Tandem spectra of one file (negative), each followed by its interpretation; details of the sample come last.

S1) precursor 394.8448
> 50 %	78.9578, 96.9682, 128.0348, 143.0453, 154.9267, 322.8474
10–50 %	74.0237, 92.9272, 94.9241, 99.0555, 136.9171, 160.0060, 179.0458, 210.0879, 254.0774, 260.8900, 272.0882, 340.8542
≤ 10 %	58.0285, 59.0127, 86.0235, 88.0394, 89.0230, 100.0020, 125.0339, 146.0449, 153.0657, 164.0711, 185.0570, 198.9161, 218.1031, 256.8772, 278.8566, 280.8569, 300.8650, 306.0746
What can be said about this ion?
Reads as inorganic or metal-containing ion. A better scan would help confirm this.

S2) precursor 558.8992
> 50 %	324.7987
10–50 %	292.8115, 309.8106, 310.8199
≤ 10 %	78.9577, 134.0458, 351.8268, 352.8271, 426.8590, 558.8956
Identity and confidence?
Reads as inorganic or metal-containing ion.

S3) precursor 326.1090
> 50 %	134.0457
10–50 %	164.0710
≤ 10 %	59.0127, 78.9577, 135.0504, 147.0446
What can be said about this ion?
Tentatively Adenosine, Nc1ncnc2c1ncn2C1OC(CO)C(O)C1O or a related isomer (C10H13N5O4, [M+CH3COO]-).
Ranked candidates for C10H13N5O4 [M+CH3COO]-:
  0.20 Adenosine, Nc1ncnc2c1ncn2C1OC(CO)C(O)C1O
  0.80 something else
Annotated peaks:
  59.0127 C2H3O2-
  164.0710 C9H10NO2-

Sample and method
Source given for the study: Rattus norvegicus
Instrument: Thermo Q Exactive HF-X Orbitrap
This injection: method: negative ion mode, reversed phase HSS T3; material: Rat H9C2 cell line; chromatography: Reversed phase; ACQUITY UPLC HSS T3 (100 x 2.1mm,1.8um)
Title: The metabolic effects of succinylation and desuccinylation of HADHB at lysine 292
